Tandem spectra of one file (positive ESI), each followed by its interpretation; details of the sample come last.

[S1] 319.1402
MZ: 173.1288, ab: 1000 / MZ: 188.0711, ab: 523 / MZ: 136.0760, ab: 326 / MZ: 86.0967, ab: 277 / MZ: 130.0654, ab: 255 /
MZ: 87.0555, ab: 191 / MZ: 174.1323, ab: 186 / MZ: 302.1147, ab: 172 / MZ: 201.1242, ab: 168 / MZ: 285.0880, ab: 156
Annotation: The ion is C15H19N4O4+. Likely class: Carboxylic acids and derivatives. (p = 0.91). Eluted at 1.9 min.
Assigned peaks: m/z 302.1147 C15H16N3O4+ (NH3 lost); m/z 188.0711 C11H10NO2+ (C4H9N3O2 lost); m/z 136.0760 C8H10NO+ (C7H9N3O3 lost); m/z 130.0654 C9H8N+ (C6H11N3O4 lost); m/z 87.0555 C3H7N2O+; m/z 86.0967 C5H12N+

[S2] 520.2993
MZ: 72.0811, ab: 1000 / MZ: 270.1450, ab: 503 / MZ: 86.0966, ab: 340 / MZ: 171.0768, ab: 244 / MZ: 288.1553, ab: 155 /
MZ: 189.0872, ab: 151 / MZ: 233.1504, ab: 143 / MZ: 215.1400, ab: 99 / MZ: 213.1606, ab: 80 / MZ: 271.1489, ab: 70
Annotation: Tentatively Seryl-Threonyl-Valyl-Leucyl-Threonine, CC(C)CC(NC(=O)C(NC(=O)C(NC(=O)C(N)CO)C(C)O)C(C)C)C(=O)NC(C(=O)O)C(C)O or a related isomer (C22H41N5O9, [M+H]+). Likely class: Carboxylic acids and derivatives. (p = 0.52). Eluted at 2.0 min.
Chance of each structure for C22H41N5O9 [M+H]+: 52% Seryl-Threonyl-Valyl-Leucyl-Threonine, CC(C)CC(NC(=O)C(NC(=O)C(NC(=O)C(N)CO)C(C)O)C(C)C)C(=O)NC(C(=O)O)C(C)O; 48% something else
Assigned peaks: m/z 288.1553 C12H22N3O5+; m/z 270.1450 C12H20N3O4+; m/z 233.1504 C10H21N2O4+; m/z 215.1400 C10H19N2O3+; m/z 213.1606 C11H21N2O2+; m/z 189.0872 C7H13N2O4+; m/z 171.0768 C7H11N2O3+; m/z 86.0966 C5H12N+; m/z 72.0811 C4H10N+

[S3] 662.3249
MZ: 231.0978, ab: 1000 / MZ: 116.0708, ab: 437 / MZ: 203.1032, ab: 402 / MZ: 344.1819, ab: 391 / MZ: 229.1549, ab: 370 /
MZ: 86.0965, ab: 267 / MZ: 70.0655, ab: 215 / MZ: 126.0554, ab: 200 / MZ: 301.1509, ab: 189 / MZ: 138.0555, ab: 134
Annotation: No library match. No confident formula. By mass alone: 138.0555 C7H8NO2+, 126.0554 C6H8NO2+, 116.0708 C5H10NO2+, 86.0965 C5H12N+, 70.0655 C4H8N+. Commonly read as 86.0965 (leucine or isoleucine immonium), 70.0655 (proline immonium), though other structures fit. Eluted at 2.0 min.

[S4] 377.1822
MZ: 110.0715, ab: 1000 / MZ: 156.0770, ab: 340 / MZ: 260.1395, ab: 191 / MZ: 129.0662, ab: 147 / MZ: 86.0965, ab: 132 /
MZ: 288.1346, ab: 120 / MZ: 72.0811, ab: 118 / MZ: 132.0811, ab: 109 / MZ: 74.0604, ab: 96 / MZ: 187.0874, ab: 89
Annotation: Ion formula probably C18H25N4O5+. Likely class: Carboxylic acids and derivatives. (p = 0.57). Eluted at 2.1 min.
Assigned peaks: m/z 288.1346 C15H18N3O3+ (C3H7NO2 lost); m/z 260.1395 C14H18N3O2+ (C4H7NO3 lost); m/z 187.0874 C11H11N2O+ (C7H14N2O4 lost); m/z 156.0770 C6H10N3O2+; m/z 132.0811 C9H10N+; m/z 129.0662 C5H9N2O2+; m/z 110.0715 C5H8N3+; m/z 86.0965 C5H12N+; m/z 74.0604 C3H8NO+; m/z 72.0811 C4H10N+

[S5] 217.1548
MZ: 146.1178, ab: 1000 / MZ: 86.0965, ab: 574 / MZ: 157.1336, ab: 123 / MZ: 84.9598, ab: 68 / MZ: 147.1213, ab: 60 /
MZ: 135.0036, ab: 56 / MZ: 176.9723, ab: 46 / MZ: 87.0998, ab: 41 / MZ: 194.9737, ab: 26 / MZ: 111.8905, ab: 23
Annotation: Likely formula C10H20N2O3 ([M+H]+, ion C10H21N2O3+). This scan alone may not settle the call. (p = 0.92). Eluted at 2.1 min.
Assigned peaks: m/z 157.1336 C8H17N2O+ (C2H4O2 lost); m/z 146.1178 C7H16NO2+ (C3H5NO lost); m/z 86.0965 C5H12N+ (C5H9NO3 lost)

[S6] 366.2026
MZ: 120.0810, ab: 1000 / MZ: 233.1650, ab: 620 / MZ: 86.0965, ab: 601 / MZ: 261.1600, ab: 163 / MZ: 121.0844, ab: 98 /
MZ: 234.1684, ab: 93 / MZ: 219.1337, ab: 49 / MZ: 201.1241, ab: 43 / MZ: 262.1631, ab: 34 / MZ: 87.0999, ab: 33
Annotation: Tentatively Phe-Leu-Ser, CC(C)CC(NC(=O)C(N)Cc1ccccc1)C(=O)NC(CO)C(=O)O or a related isomer (C18H27N3O5, [M+H]+). Likely class: Polypeptides. (p = 0.53). Eluted at 2.2 min.
Chance of each structure for C18H27N3O5 [M+H]+: 17% Phe-Ile-Ser, CCC(C)C(NC(=O)C(N)Cc1ccccc1)C(=O)NC(CO)C(=O)O; 17% Phe-Leu-Ser, CC(C)CC(NC(=O)C(N)Cc1ccccc1)C(=O)NC(CO)C(=O)O; 3% Leu-Phe-Ser, CC(C)CC(N)C(=O)NC(Cc1ccccc1)C(=O)NC(CO)C(=O)O; 63% something else
Assigned peaks: m/z 261.1600 C15H21N2O2+ (C3H7NO3 lost); m/z 233.1650 C14H21N2O+ (C4H7NO4 lost); m/z 219.1337 C9H19N2O4+ (C9H9NO lost); m/z 201.1241 C9H17N2O3+ (C9H11NO2 lost); m/z 120.0810 C8H10N+; m/z 86.0965 C5H12N+

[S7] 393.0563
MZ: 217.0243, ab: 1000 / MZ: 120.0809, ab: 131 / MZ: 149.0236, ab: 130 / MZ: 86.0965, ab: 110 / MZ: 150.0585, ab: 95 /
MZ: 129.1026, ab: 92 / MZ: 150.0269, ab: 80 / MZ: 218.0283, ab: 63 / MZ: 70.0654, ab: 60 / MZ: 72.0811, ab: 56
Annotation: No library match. No confident formula. Neutral losses: C6H8O6 to 217.0243. By mass alone: 129.1026 C6H13N2O+, 120.0809 C8H10N+, 86.0965 C5H12N+, 72.0811 C4H10N+, 70.0654 C4H8N+. Eluted at 2.2 min.

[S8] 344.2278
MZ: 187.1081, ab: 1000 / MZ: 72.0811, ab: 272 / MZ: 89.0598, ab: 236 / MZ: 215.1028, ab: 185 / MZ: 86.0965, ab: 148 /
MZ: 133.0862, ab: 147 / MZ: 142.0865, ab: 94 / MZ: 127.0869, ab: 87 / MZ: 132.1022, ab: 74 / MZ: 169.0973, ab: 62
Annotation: The ion is C14H34NO8+. This scan alone may not settle the call. Some main peaks are unassigned, so the spectrum may be mixed. Eluted at 2.2 min.

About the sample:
Organism: Homo sapiens
Acquired on: Q Exactive
Study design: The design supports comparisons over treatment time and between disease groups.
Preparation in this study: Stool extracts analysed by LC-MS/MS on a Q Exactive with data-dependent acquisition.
Clinical group: Crohn's disease
Material: feces
Time: week 1
Data set: Untargeted Metabolomics Samples UCSD
Keywords: untargeted metabolomics, LCMS
